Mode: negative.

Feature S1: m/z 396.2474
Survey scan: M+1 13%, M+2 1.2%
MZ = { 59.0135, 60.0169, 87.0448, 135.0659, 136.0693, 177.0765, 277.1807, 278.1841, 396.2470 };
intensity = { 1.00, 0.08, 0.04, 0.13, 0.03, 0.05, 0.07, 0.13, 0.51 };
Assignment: Tentatively CC(C)(C)c1cc(CCC(=O)OCC(CO)(CO)CO)cc(C(C)(C)C)c1O (C22H36O6, [M-H]-). What was isolated is the M+1 isotope of that ion. Retention 9.7 min. CE 35.

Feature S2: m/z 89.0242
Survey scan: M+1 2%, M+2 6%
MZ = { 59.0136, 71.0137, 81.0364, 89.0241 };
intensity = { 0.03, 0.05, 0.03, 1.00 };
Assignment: Tentative composition C3H5O3-. Retention 9.6 min. CE 35.
Candidates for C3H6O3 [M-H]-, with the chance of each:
2-(hydroxymethyl)oxiran-2-ol, OCC1(O)CO1, p=0.15
not listed, p=0.85
Peak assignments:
m/z 89.0241 C3H5O3- precursor
m/z 71.0137 C3H3O2- (loss of H2O)
m/z 59.0136 C2H3O2- (loss of CH2O)

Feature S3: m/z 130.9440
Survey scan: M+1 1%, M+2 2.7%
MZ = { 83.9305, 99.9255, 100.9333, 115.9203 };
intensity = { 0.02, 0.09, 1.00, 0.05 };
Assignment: Likely inorganic or metal-containing ion. Retention 9.8 min. CE 35.

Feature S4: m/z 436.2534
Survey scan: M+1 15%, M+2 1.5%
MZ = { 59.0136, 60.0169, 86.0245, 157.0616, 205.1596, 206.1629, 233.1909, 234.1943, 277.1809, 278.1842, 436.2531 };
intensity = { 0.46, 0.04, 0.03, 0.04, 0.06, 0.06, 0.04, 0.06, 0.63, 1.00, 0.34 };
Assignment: Likely formula C23H36N2O6 ([M-H]-, ion C23H35N2O6-). Likely class: Carboxylic acids and derivatives. What was isolated is the M+1 isotope of that ion. Retention 9.8 min. CE 35.

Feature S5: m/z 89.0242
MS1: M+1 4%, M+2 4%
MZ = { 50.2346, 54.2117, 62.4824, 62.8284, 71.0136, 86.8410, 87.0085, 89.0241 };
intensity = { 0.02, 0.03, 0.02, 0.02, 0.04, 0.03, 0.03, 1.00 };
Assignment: Likely formula C3H6O3 ([M-H]-, ion C3H5O3-). Retention 9.6 min. CE 35.

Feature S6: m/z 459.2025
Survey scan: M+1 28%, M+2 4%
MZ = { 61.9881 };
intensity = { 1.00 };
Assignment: Tentative composition C25H31O8-. A better scan would help confirm this. Much of the strong signal is not assigned to this ion. Retention 9.7 min. CE 35.

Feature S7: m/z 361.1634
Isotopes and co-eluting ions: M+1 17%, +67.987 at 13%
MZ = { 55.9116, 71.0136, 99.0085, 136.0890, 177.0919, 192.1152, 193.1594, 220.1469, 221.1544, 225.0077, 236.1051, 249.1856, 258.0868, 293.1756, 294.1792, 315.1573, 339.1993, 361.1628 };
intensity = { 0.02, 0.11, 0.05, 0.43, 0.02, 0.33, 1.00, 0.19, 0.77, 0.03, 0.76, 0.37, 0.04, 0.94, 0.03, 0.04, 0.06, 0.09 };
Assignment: Likely formula C17H26O4 ([M-H+HCOONa]-, ion C18H26NaO6-). This ion alone may not settle the call. Retention 9.6 min. CE 35.
Peak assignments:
m/z 361.1628 C18H26NaO6- precursor
m/z 293.1756 C17H25O4- (loss of CHNaO2)
m/z 249.1856 C16H25O2- (loss of C2HNaO4)
m/z 236.1051 C13H16O4-•
m/z 221.1544 C14H21O2- (loss of C4H5NaO4)
m/z 220.1469 C14H20O2-•
m/z 193.1594 C13H21O- (loss of C5H5NaO5)
m/z 192.1152 C12H16O2-•
m/z 136.0890 C9H12O-•
m/z 99.0085 C4H3O3-
m/z 71.0136 C3H3O2-

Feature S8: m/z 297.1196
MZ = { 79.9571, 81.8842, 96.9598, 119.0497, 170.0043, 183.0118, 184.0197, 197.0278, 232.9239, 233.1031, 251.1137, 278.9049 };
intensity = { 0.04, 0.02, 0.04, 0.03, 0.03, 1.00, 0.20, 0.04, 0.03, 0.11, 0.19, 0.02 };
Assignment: Formula: undetermined. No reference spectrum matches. The spectrum may be mixed. Retention 9.6 min. CE 35.

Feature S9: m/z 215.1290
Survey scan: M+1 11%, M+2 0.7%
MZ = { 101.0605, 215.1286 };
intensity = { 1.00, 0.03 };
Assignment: Ion formula C11H19O4-; adduct and structure open. A better scan would help confirm this. Retention 9.7 min. CE 35.
Peak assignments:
m/z 215.1286 C11H19O4- precursor
m/z 101.0605 C5H9O2- (loss of C6H10O2)

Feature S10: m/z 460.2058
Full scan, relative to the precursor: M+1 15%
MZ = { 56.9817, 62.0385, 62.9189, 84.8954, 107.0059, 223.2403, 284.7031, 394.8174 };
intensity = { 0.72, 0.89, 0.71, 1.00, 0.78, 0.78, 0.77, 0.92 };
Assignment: Tentative composition C25H31O8-. What was isolated is the M+1 isotope of that ion. Retention 9.6 min. CE 35.

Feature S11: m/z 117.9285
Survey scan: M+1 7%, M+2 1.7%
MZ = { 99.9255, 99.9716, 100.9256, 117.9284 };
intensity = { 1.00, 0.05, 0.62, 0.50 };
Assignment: Likely inorganic or metal-containing ion. A better scan would help confirm this. Retention 9.5 min. CE 35.

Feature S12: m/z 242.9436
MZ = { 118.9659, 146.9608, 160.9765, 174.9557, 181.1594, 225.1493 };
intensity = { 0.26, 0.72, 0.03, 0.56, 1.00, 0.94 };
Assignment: Likely inorganic or metal-containing ion. A better scan would help confirm this. The spectrum may be mixed. Retention 9.7 min. CE 35.

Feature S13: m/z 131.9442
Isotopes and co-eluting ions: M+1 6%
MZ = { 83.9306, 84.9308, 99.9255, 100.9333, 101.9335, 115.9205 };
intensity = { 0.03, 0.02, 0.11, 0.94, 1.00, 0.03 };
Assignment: Likely inorganic or metal-containing ion. Retention 9.6 min. CE 35.

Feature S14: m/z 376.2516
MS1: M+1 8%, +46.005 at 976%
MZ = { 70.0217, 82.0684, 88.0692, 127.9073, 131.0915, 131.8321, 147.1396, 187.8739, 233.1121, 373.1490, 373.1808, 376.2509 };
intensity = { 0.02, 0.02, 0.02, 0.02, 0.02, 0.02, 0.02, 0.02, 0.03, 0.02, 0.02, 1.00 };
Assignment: Tentative composition C21H32N3O3-. What was isolated is the M+2 isotope of that ion. Retention 9.5 min. CE 35.

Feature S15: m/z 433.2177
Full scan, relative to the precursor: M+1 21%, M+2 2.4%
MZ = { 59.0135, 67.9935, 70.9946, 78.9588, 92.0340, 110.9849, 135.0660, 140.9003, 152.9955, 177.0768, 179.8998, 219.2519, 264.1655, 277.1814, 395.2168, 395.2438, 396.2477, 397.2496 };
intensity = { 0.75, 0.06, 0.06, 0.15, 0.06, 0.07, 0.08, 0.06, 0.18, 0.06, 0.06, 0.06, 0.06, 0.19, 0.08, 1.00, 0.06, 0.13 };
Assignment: Tentative composition C22H36ClO6-. What was isolated is the M+2 isotope of that ion. Retention 9.7 min. CE 35.

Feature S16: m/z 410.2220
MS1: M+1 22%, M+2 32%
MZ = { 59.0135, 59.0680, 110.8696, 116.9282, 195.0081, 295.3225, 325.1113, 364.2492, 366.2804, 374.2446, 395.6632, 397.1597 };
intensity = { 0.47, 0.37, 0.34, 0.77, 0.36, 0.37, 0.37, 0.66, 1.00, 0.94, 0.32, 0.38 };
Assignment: Tentative composition C21H33ClN3O3-. A better scan would help confirm this. Much of the strong signal is not assigned to this ion. Retention 9.6 min. CE 35.

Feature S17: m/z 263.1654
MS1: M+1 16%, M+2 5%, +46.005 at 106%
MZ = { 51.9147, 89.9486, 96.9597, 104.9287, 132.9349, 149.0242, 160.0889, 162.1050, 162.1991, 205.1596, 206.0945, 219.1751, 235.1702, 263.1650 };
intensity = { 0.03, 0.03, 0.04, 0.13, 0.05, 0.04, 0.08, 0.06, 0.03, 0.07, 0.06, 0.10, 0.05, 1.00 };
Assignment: Likely formula C16H24O3 ([M-H]-, ion C16H23O3-). Retention 9.8 min. CE 35.
Candidates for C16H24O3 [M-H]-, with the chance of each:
2-(3,5-ditert-butyl-4-hydroxyphenyl)acetic acid, CC(C)(C)c1cc(CC(=O)O)cc(C(C)(C)C)c1O, p=0.18
(3,5-ditert-butylphenyl)methyl hydrogen carbonate, CC(C)(C)c1cc(COC(=O)O)cc(C(C)(C)C)c1, p=0.03
not listed, p=0.79
Peak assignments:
m/z 263.1650 C16H23O3- precursor
m/z 235.1702 C15H23O2- (loss of CO)
m/z 219.1751 C15H23O- (loss of CO2)
m/z 206.0945 C12H14O3-•
m/z 205.1596 C14H21O- (loss of C2H2O2)
m/z 162.1050 C11H14O-•
m/z 160.0889 C11H12O-•
m/z 149.0242 C8H5O3- (loss of C8H18)

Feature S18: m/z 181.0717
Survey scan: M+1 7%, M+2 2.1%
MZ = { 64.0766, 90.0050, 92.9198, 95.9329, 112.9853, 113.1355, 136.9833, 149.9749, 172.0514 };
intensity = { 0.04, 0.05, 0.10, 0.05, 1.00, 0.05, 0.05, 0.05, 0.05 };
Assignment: Tentative composition C6H13O6-. Much of the strong signal is not assigned to this ion. Retention 9.6 min. CE 35.

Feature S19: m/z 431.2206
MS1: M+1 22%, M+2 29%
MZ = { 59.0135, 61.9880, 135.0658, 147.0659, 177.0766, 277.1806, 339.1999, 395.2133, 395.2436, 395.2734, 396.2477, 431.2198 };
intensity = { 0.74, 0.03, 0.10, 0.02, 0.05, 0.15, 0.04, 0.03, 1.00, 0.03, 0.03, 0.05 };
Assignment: Tentatively CC(C)(C)c1cc(CCC(=O)OCC(CO)(CO)CO)cc(C(C)(C)C)c1O (C22H36O6, [M+Cl]-). Retention 9.7 min. CE 35.
Candidates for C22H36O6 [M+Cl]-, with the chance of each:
CC(C)(C)c1cc(CCC(=O)OCC(CO)(CO)CO)cc(C(C)(C)C)c1O, p=0.61
CCCCc1cc(CCC(=O)OCC(CO)(CO)CO)cc(CCCC)c1O, p=0.06
not listed, p=0.33
Peak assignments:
m/z 431.2198 C22H36ClO6- precursor
m/z 395.2436 C22H35O6- (loss of HCl)
m/z 277.1806 C17H25O3- (loss of C5H11ClO3)
m/z 177.0766 C7H13O5-
m/z 135.0658 C5H11O4-
m/z 59.0135 C2H3O2-

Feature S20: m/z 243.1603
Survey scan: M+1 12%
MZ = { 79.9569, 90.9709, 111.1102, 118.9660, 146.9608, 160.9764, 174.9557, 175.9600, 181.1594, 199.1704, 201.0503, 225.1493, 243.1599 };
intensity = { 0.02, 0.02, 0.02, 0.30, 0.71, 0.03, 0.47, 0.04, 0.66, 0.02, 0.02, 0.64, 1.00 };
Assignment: Likely Brassylic acid, O=C(O)CCCCCCCCCCCC(=O)O or a close isomer (C13H24O4, [M-H]-). Retention 9.7 min. CE 35.

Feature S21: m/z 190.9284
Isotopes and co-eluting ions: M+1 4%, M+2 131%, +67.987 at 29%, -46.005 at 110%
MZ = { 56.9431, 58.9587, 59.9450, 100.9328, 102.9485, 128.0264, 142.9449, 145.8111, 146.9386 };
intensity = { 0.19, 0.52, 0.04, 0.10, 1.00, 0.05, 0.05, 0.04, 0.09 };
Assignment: Likely inorganic or metal-containing ion. Retention 9.5 min. CE 35.

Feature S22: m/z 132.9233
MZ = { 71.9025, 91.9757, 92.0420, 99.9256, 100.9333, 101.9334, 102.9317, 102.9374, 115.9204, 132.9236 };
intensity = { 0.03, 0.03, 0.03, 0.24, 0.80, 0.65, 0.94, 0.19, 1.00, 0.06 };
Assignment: Likely inorganic or metal-containing ion. Retention 9.8 min. CE 35.

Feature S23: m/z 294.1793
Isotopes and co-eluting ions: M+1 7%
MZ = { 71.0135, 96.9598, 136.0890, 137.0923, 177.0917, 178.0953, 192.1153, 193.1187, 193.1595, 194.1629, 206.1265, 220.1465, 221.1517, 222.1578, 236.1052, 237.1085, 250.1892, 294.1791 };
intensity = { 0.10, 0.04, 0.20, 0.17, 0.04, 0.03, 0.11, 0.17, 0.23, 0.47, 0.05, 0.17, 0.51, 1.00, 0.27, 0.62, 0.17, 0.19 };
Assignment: Ion formula C17H25O4-; adduct and structure open. What was isolated is the M+1 isotope of that ion. Retention 9.6 min. CE 35.

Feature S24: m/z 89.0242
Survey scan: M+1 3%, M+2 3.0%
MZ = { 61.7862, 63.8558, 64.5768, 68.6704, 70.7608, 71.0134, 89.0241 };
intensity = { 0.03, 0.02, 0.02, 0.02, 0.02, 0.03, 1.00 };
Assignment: Ion formula C3H5O3-; adduct and structure open. A better scan would help confirm this. Retention 9.7 min. CE 35.

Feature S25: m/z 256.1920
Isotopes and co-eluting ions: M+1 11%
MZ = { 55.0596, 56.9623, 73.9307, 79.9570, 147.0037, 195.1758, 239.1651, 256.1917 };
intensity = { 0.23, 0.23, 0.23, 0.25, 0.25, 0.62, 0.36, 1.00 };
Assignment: Ion formula C14H26NO3-; adduct and structure open. Retention 9.5 min. CE 35.

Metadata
Species: Homo sapiens
MS platform: Thermo Fusion Tribrid Orbitrap
Treatment: before FMT-AID
Material: colon biopsy
Clinical group: ulcerative colitis
This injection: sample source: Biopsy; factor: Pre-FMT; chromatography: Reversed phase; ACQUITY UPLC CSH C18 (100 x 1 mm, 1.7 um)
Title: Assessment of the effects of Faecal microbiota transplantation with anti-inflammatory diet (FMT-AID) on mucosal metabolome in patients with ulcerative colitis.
